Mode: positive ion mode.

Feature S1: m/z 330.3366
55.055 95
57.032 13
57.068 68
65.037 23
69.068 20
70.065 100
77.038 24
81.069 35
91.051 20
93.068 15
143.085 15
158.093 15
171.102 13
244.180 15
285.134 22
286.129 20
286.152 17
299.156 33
Ion formula probably C20H44NO2+. Estimated probability 0.86. Retention time: 147 s.
Peak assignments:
m/z 55.055 C4H7+
m/z 57.032 C3H5O+
m/z 57.068 C4H9+
m/z 65.037 C5H5+
m/z 69.068 C5H9+
m/z 70.065 C4H8N+
m/z 81.069 C6H9+
m/z 93.068 C7H9+
Ranked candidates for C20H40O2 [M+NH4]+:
ethyl stearate, CCCCCCCCCCCCCCCCCC(=O)OCC (0.25)
hexyl tetradecanoate, CCCCCCCCCCCCCC(=O)OCCCCCC (0.07)
Butyl palmitate, CCCCCCCCCCCCCCCC(=O)OCCCC (0.07)
Decyl decanoate, CCCCCCCCCCOC(=O)CCCCCCCCC (0.05)
dodecyl octanoate, CCCCCCCCCCCCOC(=O)CCCCCCC (0.04)
something else (0.52)

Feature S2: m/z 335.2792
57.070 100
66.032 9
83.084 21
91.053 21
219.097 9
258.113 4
Ion C18H39O5+, likely [M+H]+ of C18H38O5; structure open. Likely class: Organooxygen compounds. A better scan would help confirm this. Estimated probability 0.91. Retention time: 141 s.
Peak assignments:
m/z 57.070 C4H9+
m/z 83.084 C6H11+
m/z 91.053 C7H7+
Ranked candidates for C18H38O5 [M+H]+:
2-[2-[2-(2-decoxyethoxy)ethoxy]ethoxy]ethanol, CCCCCCCCCCOCCOCCOCCOCCO (0.42)
2-[2-[2-[2-(3-methylnonoxy)ethoxy]ethoxy]ethoxy]ethanol, CCCCCCC(C)CCOCCOCCOCCOCCO (0.05)
something else (0.53)

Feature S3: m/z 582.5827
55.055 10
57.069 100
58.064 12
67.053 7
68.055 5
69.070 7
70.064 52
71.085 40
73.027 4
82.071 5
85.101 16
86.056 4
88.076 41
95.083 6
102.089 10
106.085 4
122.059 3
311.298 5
Tentative formulas, best first: C37H76NO3+ (75% of fragment height). If right, neutral C37H75NO3, [M+H]+. Under C37H76NO3+: fragments: 106.085 C4H12NO2+, 88.076 C4H10NO+, 85.101 C6H13+, 73.027 C3H5O2+, 71.085 C5H11+, 70.064 C4H8N+, 69.070 C5H9+, 67.053 C5H7+, 58.064 C3H8N+, 57.069 C4H9+, 55.055 C4H7+. Retention time: 142 s.

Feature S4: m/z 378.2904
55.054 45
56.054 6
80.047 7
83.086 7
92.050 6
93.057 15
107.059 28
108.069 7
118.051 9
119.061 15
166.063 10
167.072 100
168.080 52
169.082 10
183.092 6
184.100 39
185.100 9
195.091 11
Fragments with one fitting formula: 92.050 C6H6N+, 83.086 C6H11+, 55.054 C4H7+. Tentative formulas, best first: C25H36N3+ (83% of fragment height). Retention time: 147 s.

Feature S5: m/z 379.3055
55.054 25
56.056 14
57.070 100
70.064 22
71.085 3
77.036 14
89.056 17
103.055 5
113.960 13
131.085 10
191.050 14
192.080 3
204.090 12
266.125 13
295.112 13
Fragments with one fitting formula: 70.064 C4H8N+, 57.070 C4H9+, 55.054 C4H7+. Commonly read as 70.064 (proline immonium), though other structures fit. Tentative formulas, best first: C21H39N4O2+ (68% of fragment height). Retention time: 141 s.

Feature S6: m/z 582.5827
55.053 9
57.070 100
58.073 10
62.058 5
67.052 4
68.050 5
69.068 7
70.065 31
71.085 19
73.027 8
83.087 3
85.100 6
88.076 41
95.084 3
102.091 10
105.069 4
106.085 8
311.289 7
Tentative formulas, best first: C37H76NO3+ (79% of fragment height). If right, neutral C37H75NO3, [M+H]+. Under C37H76NO3+: fragment formulas: 106.085 C4H12NO2+, 102.091 C5H12NO+, 88.076 C4H10NO+, 85.100 C6H13+, 73.027 C3H5O2+, 71.085 C5H11+, 70.065 C4H8N+, 69.068 C5H9+, 68.050 C4H6N+, 57.070 C4H9+, 55.053 C4H7+. Retention time: 144 s.

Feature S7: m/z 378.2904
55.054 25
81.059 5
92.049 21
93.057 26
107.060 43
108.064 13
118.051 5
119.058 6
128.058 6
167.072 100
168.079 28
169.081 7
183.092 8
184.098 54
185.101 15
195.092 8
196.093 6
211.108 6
Fragments with one fitting formula: 55.054 C4H7+. Tentative formulas, best first: C25H36N3+ (72% of fragment height). Retention time: 148 s.

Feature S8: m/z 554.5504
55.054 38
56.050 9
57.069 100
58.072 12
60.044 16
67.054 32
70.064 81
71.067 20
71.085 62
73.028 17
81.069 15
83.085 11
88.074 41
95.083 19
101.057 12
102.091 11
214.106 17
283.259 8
Ion formula probably C35H72NO3+. Estimated probability 0.88. Retention time: 144 s.
Peak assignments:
m/z 55.054 C4H7+
m/z 57.069 C4H9+
m/z 67.054 C5H7+
m/z 71.085 C5H11+
m/z 73.028 C3H5O2+
m/z 81.069 C6H9+
m/z 83.085 C6H11+
m/z 283.259 C18H35O2+

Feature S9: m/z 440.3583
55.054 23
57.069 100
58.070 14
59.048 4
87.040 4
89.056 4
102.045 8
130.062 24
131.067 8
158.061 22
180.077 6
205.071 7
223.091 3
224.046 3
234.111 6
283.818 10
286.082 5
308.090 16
[M+NH4]+ of C22H46O7; a weak lead is CCCCCCCCCCOCCOCCOCCOCCOCCOCCO or something close to it. A better scan would help confirm this. Estimated probability 0.65. Retention time: 141 s.
Peak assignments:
m/z 55.054 C4H7+
m/z 57.069 C4H9+
m/z 59.048 C3H7O+
Ranked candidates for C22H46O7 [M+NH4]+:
CCCCCCCCCCOCCOCCOCCOCCOCCOCCO (0.65)
something else (0.35)

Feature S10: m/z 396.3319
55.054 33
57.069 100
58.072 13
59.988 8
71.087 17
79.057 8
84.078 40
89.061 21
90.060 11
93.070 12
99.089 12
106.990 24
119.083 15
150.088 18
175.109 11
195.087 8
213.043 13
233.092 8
Ion C20H46NO6+, likely [M+NH4]+ of C20H42O6; structure open. Likely class: Organooxygen compounds. A better scan would help confirm this. Estimated probability 0.72. Retention time: 142 s.
Peak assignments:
m/z 55.054 C4H7+
m/z 57.069 C4H9+
m/z 71.087 C5H11+
m/z 93.070 C7H9+
m/z 195.087 C7H15O6+
Ranked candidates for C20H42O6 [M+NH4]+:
2-[2-[2-[2-(2-decoxyethoxy)ethoxy]ethoxy]ethoxy]ethanol, CCCCCCCCCCOCCOCCOCCOCCOCCO (0.27)
CCCCCCC(C)CCOCCOCCOCCOCCOCCO (0.04)
something else (0.69)

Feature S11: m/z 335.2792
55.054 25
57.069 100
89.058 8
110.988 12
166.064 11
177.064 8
Ion C18H39O5+, likely [M+H]+ of C18H38O5; structure open. Likely class: Organooxygen compounds. Estimated probability 0.85. Retention time: 142 s.
Peak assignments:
m/z 55.054 C4H7+
m/z 57.069 C4H9+
Ranked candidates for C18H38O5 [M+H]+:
2-[2-[2-(2-decoxyethoxy)ethoxy]ethoxy]ethanol, CCCCCCCCCCOCCOCCOCCOCCO (0.18)
1-[2-[2-[2-(2-butoxyethoxy)ethoxy]ethoxy]ethoxy]hexane, CCCCCCOCCOCCOCCOCCOCCCC (0.05)
2-[2-[2-[2-(4-methylnonoxy)ethoxy]ethoxy]ethoxy]ethanol, CCCCCC(C)CCCOCCOCCOCCOCCO (0.03)
something else (0.74)

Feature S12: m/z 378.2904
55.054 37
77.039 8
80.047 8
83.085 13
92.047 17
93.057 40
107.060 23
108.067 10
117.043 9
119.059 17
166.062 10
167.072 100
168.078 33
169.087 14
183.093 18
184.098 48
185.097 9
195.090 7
Fragments with one fitting formula: 83.085 C6H11+, 77.039 C6H5+, 55.054 C4H7+. Retention time: 147 s.

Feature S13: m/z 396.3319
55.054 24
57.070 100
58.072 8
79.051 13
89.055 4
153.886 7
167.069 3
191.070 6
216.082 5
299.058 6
Ion formula probably C20H46NO6+. Estimated probability 0.68. Retention time: 141 s.
Peak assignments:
m/z 55.054 C4H7+
m/z 57.070 C4H9+
Ranked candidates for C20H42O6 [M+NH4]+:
2-[2-[2-[2-(2-decoxyethoxy)ethoxy]ethoxy]ethoxy]ethanol, CCCCCCCCCCOCCOCCOCCOCCOCCO (0.16)
CCCCC(CC)CCCOCCOCCOCCOCCOCCO (0.06)
CCCCCCC(C)CCOCCOCCOCCOCCOCCO (0.04)
something else (0.74)

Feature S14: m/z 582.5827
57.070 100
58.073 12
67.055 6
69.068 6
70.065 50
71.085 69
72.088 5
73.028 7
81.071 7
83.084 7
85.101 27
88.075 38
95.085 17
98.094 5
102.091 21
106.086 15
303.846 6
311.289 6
Tentative formulas, best first: C37H76NO3+ (75% of fragment height). If right, neutral C37H75NO3, [M+H]+. Under C37H76NO3+: fragment formulas: 106.086 C4H12NO2+, 102.091 C5H12NO+, 95.085 C7H11+, 88.075 C4H10NO+, 85.101 C6H13+, 83.084 C6H11+, 73.028 C3H5O2+, 71.085 C5H11+, 70.065 C4H8N+, 69.068 C5H9+, 67.055 C5H7+, 57.070 C4H9+. Retention time: 143 s.

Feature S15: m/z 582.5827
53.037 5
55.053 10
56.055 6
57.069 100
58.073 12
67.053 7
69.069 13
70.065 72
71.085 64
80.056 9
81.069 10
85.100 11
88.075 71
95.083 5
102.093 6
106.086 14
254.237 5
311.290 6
Tentative formulas, best first: C37H76NO3+ (74% of fragment height). If right, neutral C37H75NO3, [M+H]+. Under C37H76NO3+: fragments: 106.086 C4H12NO2+, 88.075 C4H10NO+, 85.100 C6H13+, 81.069 C6H9+, 71.085 C5H11+, 70.065 C4H8N+, 69.069 C5H9+, 67.053 C5H7+, 57.069 C4H9+, 55.053 C4H7+, 53.037 C4H5+. Retention time: 145 s.

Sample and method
Organism or sample type: Antarctic bacteria
Acquired on: Agilent QTOF
This injection: medium: IMA; treatment: lipopolysaccharide (LPS)
Study: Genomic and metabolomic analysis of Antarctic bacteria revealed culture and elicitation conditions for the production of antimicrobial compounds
